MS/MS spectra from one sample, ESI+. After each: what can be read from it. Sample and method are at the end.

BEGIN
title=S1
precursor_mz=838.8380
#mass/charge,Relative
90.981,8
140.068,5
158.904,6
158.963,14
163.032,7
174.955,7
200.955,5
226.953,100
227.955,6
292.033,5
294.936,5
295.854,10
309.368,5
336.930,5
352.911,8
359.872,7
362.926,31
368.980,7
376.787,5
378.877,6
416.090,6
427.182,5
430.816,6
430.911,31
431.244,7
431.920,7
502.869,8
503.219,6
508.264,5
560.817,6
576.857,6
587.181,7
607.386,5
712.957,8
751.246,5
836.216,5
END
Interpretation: Reads as salt cluster ion (C12H12O24Na13+). This scan alone may not settle the call. Estimated probability 0.68. Retention 6.7 min.

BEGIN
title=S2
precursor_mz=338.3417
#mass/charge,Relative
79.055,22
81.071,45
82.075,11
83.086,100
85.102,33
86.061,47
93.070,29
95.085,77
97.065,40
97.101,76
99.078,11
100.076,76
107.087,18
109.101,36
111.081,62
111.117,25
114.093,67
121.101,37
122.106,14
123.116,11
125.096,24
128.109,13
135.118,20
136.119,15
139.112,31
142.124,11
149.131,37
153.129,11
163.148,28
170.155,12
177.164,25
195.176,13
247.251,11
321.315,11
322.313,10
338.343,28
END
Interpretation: Likely formula C22H43NO ([M+H]+, ion C22H44NO+). Class: Fatty Acyls. Estimated probability 0.95. Retention 6.4 min.
Annotated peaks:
- 338.343 = C22H44NO+ precursor
- 321.315 = C22H41O+ (loss of NH3)
- 177.164 = C13H21+
- 170.155 = C10H20NO+
- 163.148 = C12H19+
- 139.112 = C9H15O+
- 125.096 = C8H13O+
- 121.101 = C9H13+
- 111.117 = C8H15+
- 111.081 = C7H11O+
- 109.101 = C8H13+
- 100.076 = C5H10NO+
- 97.101 = C7H13+
- 97.065 = C6H9O+
- 95.085 = C7H11+
- 93.070 = C7H9+
- 86.061 = C4H8NO+
- 85.102 = C6H13+
- 83.086 = C6H11+
- 81.071 = C6H9+
- 79.055 = C6H7+

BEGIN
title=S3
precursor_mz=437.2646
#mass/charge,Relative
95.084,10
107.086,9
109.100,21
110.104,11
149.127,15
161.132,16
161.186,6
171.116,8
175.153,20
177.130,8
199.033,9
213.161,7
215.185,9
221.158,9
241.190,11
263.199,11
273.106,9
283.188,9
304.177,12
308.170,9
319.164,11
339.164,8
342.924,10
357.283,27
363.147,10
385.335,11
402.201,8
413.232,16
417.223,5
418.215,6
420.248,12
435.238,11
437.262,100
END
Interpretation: Low-mass fragments fit 109.100 C8H13+, 107.086 C8H11+. Retention 5.9 min.

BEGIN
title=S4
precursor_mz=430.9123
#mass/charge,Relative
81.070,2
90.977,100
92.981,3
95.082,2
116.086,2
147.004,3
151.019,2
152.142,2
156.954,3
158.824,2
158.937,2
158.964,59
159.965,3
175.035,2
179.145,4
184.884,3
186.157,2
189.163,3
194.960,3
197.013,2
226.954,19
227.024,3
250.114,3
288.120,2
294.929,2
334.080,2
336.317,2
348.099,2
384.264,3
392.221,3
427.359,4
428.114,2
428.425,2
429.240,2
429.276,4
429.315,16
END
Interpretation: Reads as salt cluster ion (C6H6O12Na7+). Estimated probability 0.84. Retention 6.8 min.

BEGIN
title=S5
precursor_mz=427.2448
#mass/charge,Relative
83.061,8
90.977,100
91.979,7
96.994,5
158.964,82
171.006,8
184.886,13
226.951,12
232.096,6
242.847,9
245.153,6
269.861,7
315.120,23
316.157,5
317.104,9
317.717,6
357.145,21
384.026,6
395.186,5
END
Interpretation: Ion formula probably C24H36NaO5+. This scan alone may not settle the call. Some main peaks are unassigned, so the spectrum may be mixed. Retention 6.8 min.

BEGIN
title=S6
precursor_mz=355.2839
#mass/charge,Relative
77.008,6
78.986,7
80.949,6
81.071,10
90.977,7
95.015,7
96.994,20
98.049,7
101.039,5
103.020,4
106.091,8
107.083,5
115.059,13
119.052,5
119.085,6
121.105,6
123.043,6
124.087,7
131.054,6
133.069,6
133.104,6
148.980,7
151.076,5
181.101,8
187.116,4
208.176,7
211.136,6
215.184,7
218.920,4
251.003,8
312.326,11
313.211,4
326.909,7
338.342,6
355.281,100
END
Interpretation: Low-mass fragments fit 119.085 C9H11+, 101.039 C8H5+, 81.071 C6H9+. Retention 6.7 min.

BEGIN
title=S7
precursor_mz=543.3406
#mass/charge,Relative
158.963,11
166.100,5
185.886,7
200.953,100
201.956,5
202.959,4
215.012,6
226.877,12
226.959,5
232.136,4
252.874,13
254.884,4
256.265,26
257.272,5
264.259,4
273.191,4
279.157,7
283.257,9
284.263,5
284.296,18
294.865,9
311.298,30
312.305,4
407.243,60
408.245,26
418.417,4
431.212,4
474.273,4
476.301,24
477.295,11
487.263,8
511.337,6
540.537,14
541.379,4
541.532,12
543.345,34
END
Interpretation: Ion formula probably C29H48N2NaO6+. This ion alone may not settle the call. Retention 6.8 min.

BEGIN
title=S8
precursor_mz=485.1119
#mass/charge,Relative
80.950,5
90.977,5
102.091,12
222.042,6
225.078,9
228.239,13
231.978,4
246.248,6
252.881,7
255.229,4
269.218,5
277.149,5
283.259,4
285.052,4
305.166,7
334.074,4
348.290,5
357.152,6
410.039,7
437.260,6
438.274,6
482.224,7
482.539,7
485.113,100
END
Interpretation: Ion formula probably C23H21F3N2NaO3S+. This ion alone may not settle the call. Retention 6.8 min.

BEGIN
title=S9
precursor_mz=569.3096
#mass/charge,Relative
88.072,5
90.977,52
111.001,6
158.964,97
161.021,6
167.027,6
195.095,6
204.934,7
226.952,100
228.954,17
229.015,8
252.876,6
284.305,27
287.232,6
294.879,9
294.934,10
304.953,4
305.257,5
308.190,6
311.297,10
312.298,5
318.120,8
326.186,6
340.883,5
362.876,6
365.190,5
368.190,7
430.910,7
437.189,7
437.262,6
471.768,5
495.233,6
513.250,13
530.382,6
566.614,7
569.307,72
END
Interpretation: Ion formula probably C31H46NaO8+. This scan alone may not settle the call. Some main peaks are unassigned, so the spectrum may be mixed. Retention 6.8 min.

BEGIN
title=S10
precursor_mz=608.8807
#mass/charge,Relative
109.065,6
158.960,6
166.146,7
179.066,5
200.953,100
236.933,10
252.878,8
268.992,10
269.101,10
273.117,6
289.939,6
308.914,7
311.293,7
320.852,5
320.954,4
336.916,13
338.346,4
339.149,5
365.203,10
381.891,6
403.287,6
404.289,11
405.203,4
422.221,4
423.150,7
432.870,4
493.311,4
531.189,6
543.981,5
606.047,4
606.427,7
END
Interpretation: Reads as inorganic or metal-containing ion. This scan alone may not settle the call. Estimated probability 0.76. Retention 6.3 min.

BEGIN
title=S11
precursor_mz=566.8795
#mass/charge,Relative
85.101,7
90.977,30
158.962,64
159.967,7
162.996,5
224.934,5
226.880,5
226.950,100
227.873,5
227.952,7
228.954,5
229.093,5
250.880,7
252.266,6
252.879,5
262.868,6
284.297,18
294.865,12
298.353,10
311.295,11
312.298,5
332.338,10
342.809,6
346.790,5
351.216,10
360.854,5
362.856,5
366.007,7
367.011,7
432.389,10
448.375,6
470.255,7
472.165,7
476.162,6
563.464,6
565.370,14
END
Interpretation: Reads as inorganic or metal-containing ion. This scan alone may not settle the call. Estimated probability 0.76. Retention 6.7 min.

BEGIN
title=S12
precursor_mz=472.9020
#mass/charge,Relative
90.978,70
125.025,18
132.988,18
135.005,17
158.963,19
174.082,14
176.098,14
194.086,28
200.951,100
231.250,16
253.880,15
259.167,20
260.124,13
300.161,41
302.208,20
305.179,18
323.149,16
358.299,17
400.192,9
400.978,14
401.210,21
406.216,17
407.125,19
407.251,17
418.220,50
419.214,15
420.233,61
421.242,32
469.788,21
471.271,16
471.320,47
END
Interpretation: Reads as inorganic or metal-containing ion. This scan alone may not settle the call. Estimated probability 0.72. Retention 6.8 min.

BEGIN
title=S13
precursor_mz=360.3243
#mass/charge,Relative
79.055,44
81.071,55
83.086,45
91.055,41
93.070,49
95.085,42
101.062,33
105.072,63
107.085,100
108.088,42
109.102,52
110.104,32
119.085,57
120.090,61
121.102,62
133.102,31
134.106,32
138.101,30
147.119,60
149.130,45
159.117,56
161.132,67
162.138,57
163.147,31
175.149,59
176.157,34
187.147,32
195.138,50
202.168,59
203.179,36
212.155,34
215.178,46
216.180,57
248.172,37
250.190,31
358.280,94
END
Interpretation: Ion formula probably C24H42NO+. This scan alone may not settle the call. Some main peaks are unassigned, so the spectrum may be mixed. Retention 5.9 min.

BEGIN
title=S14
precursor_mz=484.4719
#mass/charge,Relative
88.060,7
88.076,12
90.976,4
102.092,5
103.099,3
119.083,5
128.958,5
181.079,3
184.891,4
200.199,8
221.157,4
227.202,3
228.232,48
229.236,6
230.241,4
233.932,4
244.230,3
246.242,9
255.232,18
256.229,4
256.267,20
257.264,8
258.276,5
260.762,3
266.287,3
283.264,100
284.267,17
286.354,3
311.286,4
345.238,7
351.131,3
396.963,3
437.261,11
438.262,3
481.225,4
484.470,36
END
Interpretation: The ion is C30H62NO3+. This scan alone may not settle the call. Estimated probability 0.93. Retention 6.6 min.
Annotated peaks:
- 484.470 = C30H62NO3+ precursor
- 283.264 = C18H35O2+
- 255.232 = C16H31O2+
- 246.242 = C14H32NO2+
- 228.232 = C14H30NO+
- 102.092 = C5H12NO+
- 88.076 = C4H10NO+

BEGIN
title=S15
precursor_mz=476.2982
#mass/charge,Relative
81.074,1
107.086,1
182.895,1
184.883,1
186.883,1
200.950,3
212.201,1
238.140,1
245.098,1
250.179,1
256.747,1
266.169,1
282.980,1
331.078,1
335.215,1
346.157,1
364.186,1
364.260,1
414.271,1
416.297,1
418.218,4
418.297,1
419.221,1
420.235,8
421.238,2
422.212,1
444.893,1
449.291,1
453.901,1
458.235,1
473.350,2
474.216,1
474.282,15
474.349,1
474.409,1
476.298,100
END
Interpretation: Ion formula probably C25H43NNaO6+. Retention 6.8 min.

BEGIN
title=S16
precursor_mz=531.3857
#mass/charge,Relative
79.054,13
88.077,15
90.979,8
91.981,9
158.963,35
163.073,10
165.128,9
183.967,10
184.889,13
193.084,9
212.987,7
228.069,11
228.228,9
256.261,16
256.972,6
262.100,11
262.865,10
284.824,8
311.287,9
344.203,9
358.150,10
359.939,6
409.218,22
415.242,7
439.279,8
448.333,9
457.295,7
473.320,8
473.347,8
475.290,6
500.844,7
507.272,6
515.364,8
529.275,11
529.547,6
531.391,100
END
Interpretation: Low-mass fragments fit 165.128 C11H17O+, 79.054 C6H7+. Retention 6.8 min.

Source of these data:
Mass spectrometer: maXis
Preparation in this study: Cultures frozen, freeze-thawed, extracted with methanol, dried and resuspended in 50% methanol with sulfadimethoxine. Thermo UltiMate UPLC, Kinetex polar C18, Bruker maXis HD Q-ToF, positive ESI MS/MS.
This injection: run type: medium control; medium: reinforced clostridial medium with bile salts; time: 72 h anaerobic incubation; extract: methanol; method: polar C18 reverse phase, positive ESI, maXis Q-ToF; strain: Propionibacterium acnes HL072PA1
Dataset: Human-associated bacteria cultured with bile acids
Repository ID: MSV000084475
